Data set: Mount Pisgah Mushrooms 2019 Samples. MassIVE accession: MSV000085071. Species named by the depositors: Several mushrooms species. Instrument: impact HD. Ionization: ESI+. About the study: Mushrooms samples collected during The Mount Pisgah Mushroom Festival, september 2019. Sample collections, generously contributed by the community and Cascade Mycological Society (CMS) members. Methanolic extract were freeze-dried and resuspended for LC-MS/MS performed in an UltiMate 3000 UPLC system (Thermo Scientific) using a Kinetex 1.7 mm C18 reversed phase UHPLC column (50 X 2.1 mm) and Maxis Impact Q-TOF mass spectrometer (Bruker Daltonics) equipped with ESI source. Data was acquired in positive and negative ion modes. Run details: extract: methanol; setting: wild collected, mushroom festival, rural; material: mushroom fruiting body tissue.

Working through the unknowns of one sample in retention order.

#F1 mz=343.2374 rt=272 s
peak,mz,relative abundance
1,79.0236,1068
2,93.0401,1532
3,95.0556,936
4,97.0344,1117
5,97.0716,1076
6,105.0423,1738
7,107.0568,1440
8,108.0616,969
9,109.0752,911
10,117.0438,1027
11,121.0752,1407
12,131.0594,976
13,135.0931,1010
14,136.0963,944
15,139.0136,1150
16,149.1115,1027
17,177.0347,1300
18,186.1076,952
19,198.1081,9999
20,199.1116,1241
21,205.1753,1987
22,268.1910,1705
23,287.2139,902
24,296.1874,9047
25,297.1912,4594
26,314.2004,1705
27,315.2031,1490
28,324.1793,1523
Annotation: By mass alone: 139.0136 C5H3N2O3+, 136.0963 C5H14NO3+, 121.0752 C7H9N2+, 109.0752 C6H9N2+.

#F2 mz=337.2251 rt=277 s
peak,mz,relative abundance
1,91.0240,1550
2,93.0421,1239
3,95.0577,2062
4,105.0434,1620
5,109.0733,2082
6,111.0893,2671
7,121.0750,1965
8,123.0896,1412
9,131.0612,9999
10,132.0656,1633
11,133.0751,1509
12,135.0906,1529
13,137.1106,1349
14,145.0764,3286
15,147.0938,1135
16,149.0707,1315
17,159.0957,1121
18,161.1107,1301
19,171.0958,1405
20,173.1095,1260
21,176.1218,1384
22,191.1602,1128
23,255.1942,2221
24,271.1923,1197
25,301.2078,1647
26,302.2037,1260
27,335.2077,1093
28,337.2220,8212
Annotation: By mass alone: 145.0764 C9H9N2+, 133.0751 C8H9N2+.

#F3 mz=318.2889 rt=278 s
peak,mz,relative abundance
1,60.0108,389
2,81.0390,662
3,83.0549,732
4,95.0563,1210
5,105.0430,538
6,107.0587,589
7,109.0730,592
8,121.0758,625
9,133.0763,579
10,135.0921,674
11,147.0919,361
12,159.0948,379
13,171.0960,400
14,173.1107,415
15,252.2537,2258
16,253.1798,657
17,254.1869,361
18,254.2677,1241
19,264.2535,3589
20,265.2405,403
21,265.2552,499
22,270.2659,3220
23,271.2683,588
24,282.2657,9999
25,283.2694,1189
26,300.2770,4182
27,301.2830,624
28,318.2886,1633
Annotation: Losses from the precursor: H2O to 300.2770. By mass alone: 135.0921 C8H11N2+, 133.0763 C8H9N2+, 121.0758 C7H9N2+.

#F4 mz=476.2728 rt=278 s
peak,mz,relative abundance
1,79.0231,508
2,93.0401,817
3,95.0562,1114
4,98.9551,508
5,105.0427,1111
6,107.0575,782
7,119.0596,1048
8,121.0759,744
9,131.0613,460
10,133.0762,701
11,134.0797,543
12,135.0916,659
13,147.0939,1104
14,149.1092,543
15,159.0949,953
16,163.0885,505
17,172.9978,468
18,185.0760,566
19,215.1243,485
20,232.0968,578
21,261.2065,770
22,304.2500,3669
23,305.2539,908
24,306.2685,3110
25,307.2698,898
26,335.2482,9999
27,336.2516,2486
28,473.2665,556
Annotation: By mass alone: 135.0916 C8H11N2+, 133.0762 C8H9N2+, 121.0759 C7H9N2+, 119.0596 C7H7N2+.

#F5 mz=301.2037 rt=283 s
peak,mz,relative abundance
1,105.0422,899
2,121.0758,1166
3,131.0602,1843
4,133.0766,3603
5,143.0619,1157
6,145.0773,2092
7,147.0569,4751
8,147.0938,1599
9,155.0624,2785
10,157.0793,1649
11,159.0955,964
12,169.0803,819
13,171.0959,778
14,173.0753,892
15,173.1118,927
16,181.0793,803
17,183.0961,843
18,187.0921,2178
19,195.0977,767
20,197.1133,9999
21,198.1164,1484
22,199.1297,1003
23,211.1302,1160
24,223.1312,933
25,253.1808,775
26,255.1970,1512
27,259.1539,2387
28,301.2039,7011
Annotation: Losses from the precursor: CH2O2 to 255.1970. By mass alone: 131.0602 C8H7N2+, 121.0758 C7H9N2+.

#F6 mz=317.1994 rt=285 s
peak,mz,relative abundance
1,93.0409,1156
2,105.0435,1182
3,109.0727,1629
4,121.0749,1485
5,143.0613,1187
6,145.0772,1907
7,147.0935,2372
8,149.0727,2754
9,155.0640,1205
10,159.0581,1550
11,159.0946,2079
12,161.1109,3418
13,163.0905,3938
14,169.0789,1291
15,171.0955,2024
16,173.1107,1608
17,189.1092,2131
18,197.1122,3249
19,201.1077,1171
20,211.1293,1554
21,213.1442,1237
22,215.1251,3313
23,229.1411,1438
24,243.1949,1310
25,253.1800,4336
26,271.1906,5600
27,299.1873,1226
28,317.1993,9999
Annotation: Losses from the precursor: H2O to 299.1873.

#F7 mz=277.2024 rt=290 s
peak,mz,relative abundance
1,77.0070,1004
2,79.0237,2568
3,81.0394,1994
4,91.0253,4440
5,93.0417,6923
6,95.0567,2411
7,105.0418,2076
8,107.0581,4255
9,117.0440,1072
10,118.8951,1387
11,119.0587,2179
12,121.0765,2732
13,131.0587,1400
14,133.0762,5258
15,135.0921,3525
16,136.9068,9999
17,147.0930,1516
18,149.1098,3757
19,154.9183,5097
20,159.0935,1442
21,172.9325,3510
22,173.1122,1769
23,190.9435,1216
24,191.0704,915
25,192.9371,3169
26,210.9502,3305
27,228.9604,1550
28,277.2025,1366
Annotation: By mass alone: 135.0921 C8H11N2+, 133.0762 C8H9N2+, 117.0440 C7H5N2+.

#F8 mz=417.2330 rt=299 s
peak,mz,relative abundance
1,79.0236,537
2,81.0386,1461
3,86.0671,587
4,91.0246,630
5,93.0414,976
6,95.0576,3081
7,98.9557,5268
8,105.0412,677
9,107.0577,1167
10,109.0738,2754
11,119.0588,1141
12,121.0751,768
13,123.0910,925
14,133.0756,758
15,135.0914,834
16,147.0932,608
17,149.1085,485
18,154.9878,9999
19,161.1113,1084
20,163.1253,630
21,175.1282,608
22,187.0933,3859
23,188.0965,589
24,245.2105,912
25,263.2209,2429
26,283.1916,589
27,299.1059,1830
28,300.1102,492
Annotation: By mass alone: 135.0914 C8H11N2+, 133.0756 C8H9N2+, 123.0910 C7H11N2+.

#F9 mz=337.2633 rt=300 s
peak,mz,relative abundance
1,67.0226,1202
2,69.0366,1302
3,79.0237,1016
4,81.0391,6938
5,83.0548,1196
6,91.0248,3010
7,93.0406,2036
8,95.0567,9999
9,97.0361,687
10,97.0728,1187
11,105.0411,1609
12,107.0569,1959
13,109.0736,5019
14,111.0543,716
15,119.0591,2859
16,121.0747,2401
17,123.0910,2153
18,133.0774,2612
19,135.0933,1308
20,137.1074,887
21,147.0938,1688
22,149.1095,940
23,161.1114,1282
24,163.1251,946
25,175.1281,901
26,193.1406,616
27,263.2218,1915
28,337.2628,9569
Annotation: By mass alone: 137.1074 C8H13N2+, 123.0910 C7H11N2+.

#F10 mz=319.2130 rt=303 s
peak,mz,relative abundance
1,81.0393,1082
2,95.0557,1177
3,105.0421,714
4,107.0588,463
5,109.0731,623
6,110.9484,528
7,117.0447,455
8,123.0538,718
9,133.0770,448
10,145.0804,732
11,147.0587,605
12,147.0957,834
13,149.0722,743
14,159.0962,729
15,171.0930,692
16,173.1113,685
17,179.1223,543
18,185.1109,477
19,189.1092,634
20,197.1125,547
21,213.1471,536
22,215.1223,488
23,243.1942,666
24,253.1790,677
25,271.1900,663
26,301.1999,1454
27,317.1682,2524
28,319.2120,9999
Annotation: By mass alone: 117.0447 C7H5N2+.

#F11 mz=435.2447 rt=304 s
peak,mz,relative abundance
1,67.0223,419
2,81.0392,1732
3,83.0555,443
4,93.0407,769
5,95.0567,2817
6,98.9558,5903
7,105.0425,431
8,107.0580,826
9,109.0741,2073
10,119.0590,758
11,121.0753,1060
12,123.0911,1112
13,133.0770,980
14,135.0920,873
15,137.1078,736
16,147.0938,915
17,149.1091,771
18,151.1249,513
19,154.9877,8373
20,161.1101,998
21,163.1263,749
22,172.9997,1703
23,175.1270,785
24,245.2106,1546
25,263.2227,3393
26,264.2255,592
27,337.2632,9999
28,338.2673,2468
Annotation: By mass alone: 137.1078 C8H13N2+, 135.0920 C8H11N2+, 123.0911 C7H11N2+, 121.0753 C7H9N2+.

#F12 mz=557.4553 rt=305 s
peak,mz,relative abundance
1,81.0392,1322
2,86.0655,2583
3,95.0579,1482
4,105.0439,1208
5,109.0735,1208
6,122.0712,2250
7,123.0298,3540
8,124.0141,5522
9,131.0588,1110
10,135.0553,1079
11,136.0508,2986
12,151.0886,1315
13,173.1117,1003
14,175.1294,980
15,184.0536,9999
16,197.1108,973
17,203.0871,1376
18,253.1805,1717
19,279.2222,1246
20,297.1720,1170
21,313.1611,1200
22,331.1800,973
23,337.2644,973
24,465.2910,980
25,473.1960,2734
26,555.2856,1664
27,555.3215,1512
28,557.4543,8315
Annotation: By mass alone: 122.0712 C6H8N3+, 105.0439 C6H5N2+.

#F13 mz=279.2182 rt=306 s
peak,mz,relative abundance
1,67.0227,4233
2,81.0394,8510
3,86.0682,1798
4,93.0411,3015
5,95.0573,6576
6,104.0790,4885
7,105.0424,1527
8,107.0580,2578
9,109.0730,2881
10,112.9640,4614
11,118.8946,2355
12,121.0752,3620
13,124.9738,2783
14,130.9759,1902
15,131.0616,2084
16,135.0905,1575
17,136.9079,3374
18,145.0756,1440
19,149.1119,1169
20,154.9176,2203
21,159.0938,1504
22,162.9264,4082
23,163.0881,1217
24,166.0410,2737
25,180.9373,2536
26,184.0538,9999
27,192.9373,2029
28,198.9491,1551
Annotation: By mass alone: 121.0752 C7H9N2+.

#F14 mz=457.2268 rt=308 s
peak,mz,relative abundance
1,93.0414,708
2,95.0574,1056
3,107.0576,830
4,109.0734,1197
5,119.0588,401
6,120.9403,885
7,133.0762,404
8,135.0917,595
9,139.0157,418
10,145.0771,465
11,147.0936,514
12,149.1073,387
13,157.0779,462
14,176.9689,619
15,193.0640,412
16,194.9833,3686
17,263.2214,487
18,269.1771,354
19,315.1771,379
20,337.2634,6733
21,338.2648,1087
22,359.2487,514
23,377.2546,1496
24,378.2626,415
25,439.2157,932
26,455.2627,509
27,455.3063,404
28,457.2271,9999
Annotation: Losses from the precursor: H2O to 439.2157. By mass alone: 149.1073 C9H13N2+, 135.0917 C8H11N2+, 133.0762 C8H9N2+.

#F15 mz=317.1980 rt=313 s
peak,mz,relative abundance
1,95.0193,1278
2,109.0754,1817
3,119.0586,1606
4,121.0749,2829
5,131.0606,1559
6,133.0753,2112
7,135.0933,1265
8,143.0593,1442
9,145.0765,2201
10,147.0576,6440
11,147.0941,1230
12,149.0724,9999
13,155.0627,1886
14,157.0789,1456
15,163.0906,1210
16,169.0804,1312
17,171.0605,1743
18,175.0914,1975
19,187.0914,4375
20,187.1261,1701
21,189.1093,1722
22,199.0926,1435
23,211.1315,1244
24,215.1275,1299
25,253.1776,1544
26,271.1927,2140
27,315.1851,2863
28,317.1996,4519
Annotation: Losses from the precursor: CH2O2 to 271.1927. By mass alone: 145.0765 C9H9N2+, 133.0753 C8H9N2+, 131.0606 C8H7N2+, 109.0754 C6H9N2+.
